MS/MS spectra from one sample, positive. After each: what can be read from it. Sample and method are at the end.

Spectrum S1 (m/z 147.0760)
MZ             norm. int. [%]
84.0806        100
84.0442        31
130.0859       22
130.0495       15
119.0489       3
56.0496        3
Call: Ion formula C5H11N2O3+; adduct and structure open. Retention time: 0.4 min.

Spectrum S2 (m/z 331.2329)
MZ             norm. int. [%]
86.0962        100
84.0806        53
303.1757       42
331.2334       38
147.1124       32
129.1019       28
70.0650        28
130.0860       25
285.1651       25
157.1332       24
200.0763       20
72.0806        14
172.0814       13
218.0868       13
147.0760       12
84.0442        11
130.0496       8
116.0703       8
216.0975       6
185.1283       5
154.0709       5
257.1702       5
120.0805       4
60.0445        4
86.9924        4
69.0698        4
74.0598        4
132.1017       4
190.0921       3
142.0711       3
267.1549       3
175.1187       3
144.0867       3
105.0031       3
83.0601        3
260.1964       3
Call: [M+H]+ of C15H30N4O4; a weak lead is alanylisoleucyllysine, CCC(C)C(NC(=O)C(C)N)C(=O)NC(CCCCN)C(=O)O or something close to it. (p = 0.51). Retention time: 0.4 min.
Chance of each structure for C15H30N4O4 [M+H]+: 8% alanylisoleucyllysine, CCC(C)C(NC(=O)C(C)N)C(=O)NC(CCCCN)C(=O)O | 6% alanylleucyllysine, CC(C)CC(NC(=O)C(C)N)C(=O)NC(CCCCN)C(=O)O | 86% none of these
Fragment ions: 60.0445 C2H6NO+ | 70.0650 C4H8N+ | 72.0806 C4H10N+ | 84.0442 C4H6NO+ | 84.0806 C5H10N+ | 86.0962 C5H12N+ | 116.0703 C5H10NO2+ | 120.0805 C8H10N+ | 129.1019 C6H13N2O+ | 130.0496 C5H8NO3+ | 130.0860 C6H12NO2+ | 147.0760 C5H11N2O3+ (loss of C10H20N2O) | 147.1124 C6H15N2O2+ (loss of C9H16N2O2) | 157.1332 C8H17N2O+ (loss of C7H14N2O3) | 185.1283 C9H17N2O2+ (loss of C6H14N2O2) | 216.0975 C8H14N3O4+ (loss of C7H17N) | 331.2334 C15H31N4O4+ precursor

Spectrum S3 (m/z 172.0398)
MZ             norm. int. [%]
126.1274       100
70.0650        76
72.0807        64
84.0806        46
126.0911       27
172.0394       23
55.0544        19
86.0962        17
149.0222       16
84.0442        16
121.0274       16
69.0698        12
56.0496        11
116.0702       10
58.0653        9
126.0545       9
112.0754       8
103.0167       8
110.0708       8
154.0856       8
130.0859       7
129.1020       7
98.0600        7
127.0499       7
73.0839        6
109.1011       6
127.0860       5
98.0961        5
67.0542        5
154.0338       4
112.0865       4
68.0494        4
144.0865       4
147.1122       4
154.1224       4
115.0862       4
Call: Ion formula probably C5H11NNaO2S+. (p = 0.79). Retention time: 0.4 min.
Fragment ions: 55.0544 C4H7+ (loss of CH4NNaO2S) | 56.0496 C3H6N+ (loss of C2H5NaO2S) | 58.0653 C3H8N+ (loss of C2H3NaO2S) | 67.0542 C5H7+ (loss of H4NNaO2S) | 69.0698 C5H9+ (loss of H2NNaO2S) | 70.0650 C4H8N+ (loss of CH3NaO2S) | 72.0807 C4H10N+ (loss of CHNaO2S) | 84.0442 C4H6NO+ (loss of CH5NaOS) | 84.0806 C5H10N+ (loss of HNaO2S) | 98.0600 C5H8NO+ (loss of H3NaOS) | 116.0702 C5H10NO2+ (loss of HNaS) | 172.0394 C5H11NNaO2S+ precursor

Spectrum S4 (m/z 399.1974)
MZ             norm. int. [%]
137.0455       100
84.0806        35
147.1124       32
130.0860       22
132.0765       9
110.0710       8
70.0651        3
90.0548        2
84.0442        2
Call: Candidate ion formulas, none certain: C16H27N6O6+ (98% of fragment height). Top candidate: [M+H]+ of C16H26N6O6. Assuming C16H27N6O6+: fragment formulas: 147.1124 C6H15N2O2+, 137.0455 C5H5N4O+, 132.0765 C4H10N3O2+, 130.0860 C6H12NO2+, 110.0710 C5H8N3+, 84.0806 C5H10N+. Retention time: 0.4 min.

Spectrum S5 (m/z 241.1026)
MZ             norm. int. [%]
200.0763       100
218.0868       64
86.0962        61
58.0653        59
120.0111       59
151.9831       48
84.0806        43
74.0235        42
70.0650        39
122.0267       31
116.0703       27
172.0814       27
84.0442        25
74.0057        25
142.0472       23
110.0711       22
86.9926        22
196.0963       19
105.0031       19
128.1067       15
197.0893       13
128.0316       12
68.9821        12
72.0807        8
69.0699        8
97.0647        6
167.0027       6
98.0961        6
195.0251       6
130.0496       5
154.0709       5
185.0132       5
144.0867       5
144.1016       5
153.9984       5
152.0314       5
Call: Low-mass fragments fit 110.0711 C5H8N3+, 97.0647 C6H9O+, 74.0235 C2H4NO2+, 58.0653 C3H8N+. Possible markers: 110.0711 (histidine immonium). Retention time: 0.4 min.

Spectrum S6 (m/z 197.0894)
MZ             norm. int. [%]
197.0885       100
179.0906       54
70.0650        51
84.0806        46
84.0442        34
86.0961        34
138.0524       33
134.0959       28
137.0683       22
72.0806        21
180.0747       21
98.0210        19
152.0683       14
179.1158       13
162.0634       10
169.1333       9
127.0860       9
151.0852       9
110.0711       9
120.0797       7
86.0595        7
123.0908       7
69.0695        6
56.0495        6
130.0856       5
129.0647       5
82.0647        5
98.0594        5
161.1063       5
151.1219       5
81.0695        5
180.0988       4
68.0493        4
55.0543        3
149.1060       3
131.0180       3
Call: Ion formula probably C7H14N2NaO3+. Class: Carboxylic acids and derivatives. (p = 0.69). Retention time: 0.4 min.
Fragment ions: 55.0543 C4H7+ (loss of C3H7N2NaO3) | 56.0495 C3H6N+ (loss of C4H8NNaO3) | 68.0493 C4H6N+ (loss of C3H8NNaO3) | 69.0695 C5H9+ (loss of C2H5N2NaO3) | 70.0650 C4H8N+ (loss of C3H6NNaO3) | 72.0806 C4H10N+ (loss of C3H4NNaO3) | 81.0695 C6H9+ (loss of CH5N2NaO3) | 82.0647 C5H8N+ (loss of C2H6NNaO3) | 84.0442 C4H6NO+ (loss of C3H8NNaO2) | 84.0806 C5H10N+ (loss of C2H4NNaO3) | 86.0595 C4H8NO+ (loss of C3H6NNaO2) | 86.0961 C5H12N+ (loss of C2H2NNaO3) | 98.0210 C2H5NNaO2+ (loss of C5H9NO) | 98.0594 C5H8NO+ (loss of C2H6NNaO2) | 123.0908 C7H11N2+ (loss of H3NaO3) | 127.0860 C6H11N2O+ (loss of CH3NaO2) | 129.0647 C5H9N2O2+ (loss of C2H5NaO) | 130.0856 C6H12NO2+ (loss of CH2NNaO) | 137.0683 C5H10N2NaO+ (loss of C2H4O2) | 138.0524 C5H9NNaO2+ (loss of C2H5NO) | 152.0683 C6H11NNaO2+ (loss of CH3NO) | 197.0885 C7H14N2NaO3+ precursor

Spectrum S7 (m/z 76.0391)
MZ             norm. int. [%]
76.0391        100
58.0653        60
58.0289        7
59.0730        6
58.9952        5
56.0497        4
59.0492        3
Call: Ion C2H6NO2+, likely [M+H]+ of C2H5NO2; structure open. Retention time: 0.4 min.

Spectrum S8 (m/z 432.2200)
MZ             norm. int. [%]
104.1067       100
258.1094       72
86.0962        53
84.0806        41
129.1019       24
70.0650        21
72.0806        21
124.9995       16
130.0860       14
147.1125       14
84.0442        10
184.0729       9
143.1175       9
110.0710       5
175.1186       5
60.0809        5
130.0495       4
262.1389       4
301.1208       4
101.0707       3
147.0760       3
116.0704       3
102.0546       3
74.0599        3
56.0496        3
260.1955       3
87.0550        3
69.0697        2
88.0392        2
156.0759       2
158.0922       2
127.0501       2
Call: Low-mass fragments fit 147.1125 C6H15N2O2+, 143.1175 C7H15N2O+, 130.0860 C6H12NO2+, 129.1019 C6H13N2O+, 110.0710 C5H8N3+, 104.1067 C5H14NO+, 86.0962 C5H12N+, 84.0806 C5H10N+, 84.0442 C4H6NO+, 72.0806 C4H10N+, 70.0650 C4H8N+. Possible markers: 104.1067 (choline), 84.0806 (lysine or pipecolate immonium), 70.0650 (proline immonium). Retention time: 0.4 min.

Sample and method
Sample origin: Mus musculus
Acquired on: Q Exactive
Preparation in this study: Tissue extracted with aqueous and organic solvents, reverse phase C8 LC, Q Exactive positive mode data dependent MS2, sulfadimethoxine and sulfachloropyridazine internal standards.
Sample: treatment: Trypanosoma cruzi infection; method: C8 reverse phase, positive mode, Q Exactive ddMS2; time: 12 days post infection; material: small intestine contents
Title: Mice GIMap Small-Intestine Positive
Accession: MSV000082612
